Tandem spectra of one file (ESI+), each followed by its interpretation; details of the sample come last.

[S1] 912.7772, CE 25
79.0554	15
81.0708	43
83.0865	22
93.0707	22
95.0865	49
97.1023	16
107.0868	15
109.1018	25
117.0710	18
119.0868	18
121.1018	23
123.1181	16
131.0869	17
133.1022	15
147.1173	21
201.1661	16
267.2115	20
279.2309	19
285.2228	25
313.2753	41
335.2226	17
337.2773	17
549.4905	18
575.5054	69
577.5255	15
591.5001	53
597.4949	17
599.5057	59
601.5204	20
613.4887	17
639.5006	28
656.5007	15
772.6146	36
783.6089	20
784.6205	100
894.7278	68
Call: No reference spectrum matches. No confident formula. By mass alone: 133.1022 C10H13+, 131.0869 C10H11+, 123.1181 C9H15+, 121.1018 C9H13+, 119.0868 C9H11+, 117.0710 C9H9+, 109.1018 C8H13+, 107.0868 C8H11+, 97.1023 C7H13+, 95.0865 C7H11+, 93.0707 C7H9+, 83.0865 C6H11+, 81.0708 C6H9+, 79.0554 C6H7+. Retention 15.1 min.

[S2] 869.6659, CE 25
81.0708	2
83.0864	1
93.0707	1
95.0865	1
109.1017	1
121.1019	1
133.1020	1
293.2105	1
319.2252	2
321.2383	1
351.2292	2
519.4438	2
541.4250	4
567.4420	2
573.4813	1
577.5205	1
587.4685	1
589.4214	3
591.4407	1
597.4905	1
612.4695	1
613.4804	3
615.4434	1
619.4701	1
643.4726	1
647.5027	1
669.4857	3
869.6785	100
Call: Tentative composition C55H90NaO6+. A better scan would help confirm this. Retention 15.2 min.

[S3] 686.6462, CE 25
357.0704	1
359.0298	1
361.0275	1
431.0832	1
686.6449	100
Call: Composition C43H85NNaO3+; not identified further. Another ion of the same compound would help confirm this. Retention 15.1 min.

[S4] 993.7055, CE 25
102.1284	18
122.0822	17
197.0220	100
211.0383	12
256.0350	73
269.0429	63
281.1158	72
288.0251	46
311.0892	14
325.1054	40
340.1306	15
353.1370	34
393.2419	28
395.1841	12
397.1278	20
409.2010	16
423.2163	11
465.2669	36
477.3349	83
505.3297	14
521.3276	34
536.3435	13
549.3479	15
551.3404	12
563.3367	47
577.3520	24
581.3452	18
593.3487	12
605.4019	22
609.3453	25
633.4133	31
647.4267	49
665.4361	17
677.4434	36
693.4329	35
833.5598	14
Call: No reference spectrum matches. No confident formula. By mass alone: 122.0822 C4H12NO3+, 102.1284 C6H16N+. Retention 15.2 min.

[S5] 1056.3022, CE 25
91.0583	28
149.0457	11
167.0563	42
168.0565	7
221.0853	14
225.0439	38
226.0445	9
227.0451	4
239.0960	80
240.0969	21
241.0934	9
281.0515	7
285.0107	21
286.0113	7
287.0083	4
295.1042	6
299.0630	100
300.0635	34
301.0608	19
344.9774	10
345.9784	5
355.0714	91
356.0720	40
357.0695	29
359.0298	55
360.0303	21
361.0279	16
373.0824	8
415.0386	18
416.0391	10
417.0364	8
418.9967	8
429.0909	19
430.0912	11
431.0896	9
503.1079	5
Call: Likely siloxane background ion. Retention 15.1 min.

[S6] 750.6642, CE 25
81.0708	20	C6H9+
83.0864	8	C6H11+
85.1021	9	C6H13+
88.1131	29
93.0709	3
95.0865	21	C7H11+
97.1021	7	C7H13+
107.0865	4
109.1021	21	C8H13+
111.1180	3
113.0970	8	C7H13O+
121.1020	5	C9H13+
123.1177	13	C9H15+
135.1174	6	C10H15+
137.1333	4	C10H17+
141.1281	16	C9H17O+
147.1178	3
149.1333	4
163.1486	5	C12H19+
203.1809	4
221.1916	4
239.2383	8	C16H31O+
257.2112	5
263.2382	10	C18H31O+
265.2539	6	C18H33O+
313.2740	6
451.3802	77	C28H51O4+
453.3959	77	C28H53O4+
477.3959	100
479.4120	10	C30H55O4+
491.4119	3
495.4432	25	C31H59O4+
533.4600	6	C34H61O4+
561.4893	4
575.5060	87	C37H67O4+ (loss of C9H21NO2)
603.5378	33	C39H71O4+ (loss of C7H17NO2)
Call: Composition C46H88NO6+; not identified further. Class: Glycerolipids. Retention 15.2 min.

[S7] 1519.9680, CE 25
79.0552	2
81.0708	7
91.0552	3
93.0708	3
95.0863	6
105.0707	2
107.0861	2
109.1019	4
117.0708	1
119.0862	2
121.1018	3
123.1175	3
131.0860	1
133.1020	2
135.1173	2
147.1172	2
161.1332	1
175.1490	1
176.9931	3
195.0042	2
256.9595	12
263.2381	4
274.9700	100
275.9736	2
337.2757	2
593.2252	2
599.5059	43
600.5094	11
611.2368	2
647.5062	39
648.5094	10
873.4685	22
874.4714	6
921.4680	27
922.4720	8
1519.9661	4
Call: Probably CL 76:12, C85H142O17P2, as [M+Na]+. Some main peaks are unassigned, so the spectrum may be mixed. Retention 15.2 min.

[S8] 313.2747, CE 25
81.0709	17	C6H9+
83.0862	13	C6H11+
85.1020	11	C6H13+
90.9773	6
93.0708	4	C7H9+
95.0862	22	C7H11+
97.1021	12	C7H13+
99.0809	4	C6H11O+
109.1020	16	C8H13+
111.1175	8	C8H15+
113.0974	4	C7H13O+
121.1017	8	C9H13+ (loss of C10H24O3)
123.1176	11	C9H15+ (loss of C10H22O3)
127.1124	4	C8H15O+ (loss of C11H22O2)
133.1022	5	C10H13+ (loss of C9H24O3)
135.1172	7	C10H15+ (loss of C9H22O3)
137.1331	7	C10H17+ (loss of C9H20O3)
141.1278	4	C9H17O+ (loss of C10H20O2)
147.1172	5	C11H15+ (loss of C8H22O3)
151.1124	3	C10H15O+ (loss of C9H22O2)
161.1334	4	C12H17+ (loss of C7H20O3)
207.2113	5
217.1960	12	C16H25+ (loss of C3H12O3)
225.2218	6
235.2059	11
239.2370	5
245.2272	4
253.2176	6	C16H29O2+ (loss of C3H8O)
257.2480	4
263.2378	4
271.1940	4
271.2274	45
277.2164	6
295.2270	10
299.2584	5
313.2747	100	C19H37O3+ precursor
Call: Composition C19H37O3+; not identified further. Retention 15.2 min.

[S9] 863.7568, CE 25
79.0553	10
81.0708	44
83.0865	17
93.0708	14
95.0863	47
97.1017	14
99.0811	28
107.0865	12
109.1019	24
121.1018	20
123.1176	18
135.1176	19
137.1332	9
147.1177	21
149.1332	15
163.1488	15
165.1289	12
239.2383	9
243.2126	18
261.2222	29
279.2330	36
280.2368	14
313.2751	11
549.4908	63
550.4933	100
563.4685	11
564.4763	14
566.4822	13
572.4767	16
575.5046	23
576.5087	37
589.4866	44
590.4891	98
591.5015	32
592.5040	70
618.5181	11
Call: Composition C53H100NO7+; not identified further. Class: Glycerolipids. The selected precursor is its M+1 isotope peak. Retention 15.1 min.

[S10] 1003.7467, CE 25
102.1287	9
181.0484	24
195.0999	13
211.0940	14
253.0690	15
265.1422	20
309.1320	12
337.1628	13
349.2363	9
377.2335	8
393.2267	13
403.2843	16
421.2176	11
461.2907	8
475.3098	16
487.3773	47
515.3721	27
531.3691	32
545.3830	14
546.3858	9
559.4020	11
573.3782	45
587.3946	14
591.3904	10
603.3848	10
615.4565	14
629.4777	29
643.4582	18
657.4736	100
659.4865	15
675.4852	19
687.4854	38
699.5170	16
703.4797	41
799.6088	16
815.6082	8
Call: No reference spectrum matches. No confident formula. By mass alone: 102.1287 C6H16N+. Retention 15.2 min.

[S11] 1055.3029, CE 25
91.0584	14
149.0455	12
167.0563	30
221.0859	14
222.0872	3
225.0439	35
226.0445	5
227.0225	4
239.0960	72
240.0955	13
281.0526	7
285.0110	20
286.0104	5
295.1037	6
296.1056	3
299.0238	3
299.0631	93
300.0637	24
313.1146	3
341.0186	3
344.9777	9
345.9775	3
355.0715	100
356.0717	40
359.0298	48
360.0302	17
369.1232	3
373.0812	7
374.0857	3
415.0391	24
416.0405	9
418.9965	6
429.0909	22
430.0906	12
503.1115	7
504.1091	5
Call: Likely siloxane background ion. Retention 15.2 min.

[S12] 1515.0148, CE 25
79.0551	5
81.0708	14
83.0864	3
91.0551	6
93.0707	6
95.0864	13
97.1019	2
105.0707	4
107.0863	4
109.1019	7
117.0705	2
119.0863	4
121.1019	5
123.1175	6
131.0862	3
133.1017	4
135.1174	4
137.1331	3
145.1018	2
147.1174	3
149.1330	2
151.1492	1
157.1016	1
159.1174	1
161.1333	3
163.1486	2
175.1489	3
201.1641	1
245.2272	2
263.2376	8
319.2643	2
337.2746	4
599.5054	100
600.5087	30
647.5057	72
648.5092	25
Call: Tentative composition C85H146NO17P2+. Some main peaks are unassigned, so the spectrum may be mixed. Retention 15.1 min.

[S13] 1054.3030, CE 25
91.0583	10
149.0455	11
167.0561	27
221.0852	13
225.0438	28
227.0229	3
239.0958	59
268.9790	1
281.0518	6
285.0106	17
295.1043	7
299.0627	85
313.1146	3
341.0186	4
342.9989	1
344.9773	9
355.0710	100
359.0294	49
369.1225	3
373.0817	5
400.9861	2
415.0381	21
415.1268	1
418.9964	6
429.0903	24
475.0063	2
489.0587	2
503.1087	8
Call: Likely siloxane background ion. Retention 15.1 min.

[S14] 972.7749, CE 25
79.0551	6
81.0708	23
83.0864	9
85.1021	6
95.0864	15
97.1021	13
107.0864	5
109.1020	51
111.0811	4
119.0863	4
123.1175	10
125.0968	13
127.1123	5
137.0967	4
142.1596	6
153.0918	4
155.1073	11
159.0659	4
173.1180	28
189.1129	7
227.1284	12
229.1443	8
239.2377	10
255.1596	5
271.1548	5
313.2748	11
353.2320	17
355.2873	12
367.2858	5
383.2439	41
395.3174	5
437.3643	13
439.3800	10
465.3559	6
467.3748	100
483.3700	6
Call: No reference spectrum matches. No confident formula. By mass alone: 142.1596 C9H20N+, 123.1175 C9H15+, 109.1020 C8H13+, 97.1021 C7H13+, 95.0864 C7H11+, 85.1021 C6H13+, 83.0864 C6H11+, 81.0708 C6H9+, 79.0551 C6H7+. Retention 15.1 min.

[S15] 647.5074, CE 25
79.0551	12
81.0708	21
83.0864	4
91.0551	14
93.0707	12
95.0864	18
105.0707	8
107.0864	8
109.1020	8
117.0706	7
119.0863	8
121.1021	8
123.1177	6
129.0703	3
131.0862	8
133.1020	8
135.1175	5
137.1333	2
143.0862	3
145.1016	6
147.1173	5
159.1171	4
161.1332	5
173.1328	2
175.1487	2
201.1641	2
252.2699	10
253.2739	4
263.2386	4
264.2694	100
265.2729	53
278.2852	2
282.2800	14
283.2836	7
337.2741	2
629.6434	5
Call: Tentative composition C43H67O4+. A better scan would help confirm this. Some main peaks are unassigned, so the spectrum may be mixed. Retention 15.1 min.

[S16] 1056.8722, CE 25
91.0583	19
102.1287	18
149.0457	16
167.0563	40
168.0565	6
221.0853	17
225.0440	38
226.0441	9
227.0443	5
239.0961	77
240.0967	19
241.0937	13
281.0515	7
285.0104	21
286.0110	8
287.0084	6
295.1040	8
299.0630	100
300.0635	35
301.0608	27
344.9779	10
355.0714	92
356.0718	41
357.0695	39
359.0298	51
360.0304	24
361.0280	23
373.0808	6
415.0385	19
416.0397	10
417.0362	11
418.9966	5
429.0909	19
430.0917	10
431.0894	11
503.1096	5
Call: Likely siloxane background ion. The spectrum may be mixed. Retention 15.2 min.

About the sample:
Mass spectrometer: Thermo Q Exactive Plus Orbitrap
Study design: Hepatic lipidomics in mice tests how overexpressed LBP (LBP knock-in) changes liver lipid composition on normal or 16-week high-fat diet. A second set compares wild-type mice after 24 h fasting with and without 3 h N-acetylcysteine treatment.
Run type: pooled QC
Method: positive mode, reversed phase C18
Sample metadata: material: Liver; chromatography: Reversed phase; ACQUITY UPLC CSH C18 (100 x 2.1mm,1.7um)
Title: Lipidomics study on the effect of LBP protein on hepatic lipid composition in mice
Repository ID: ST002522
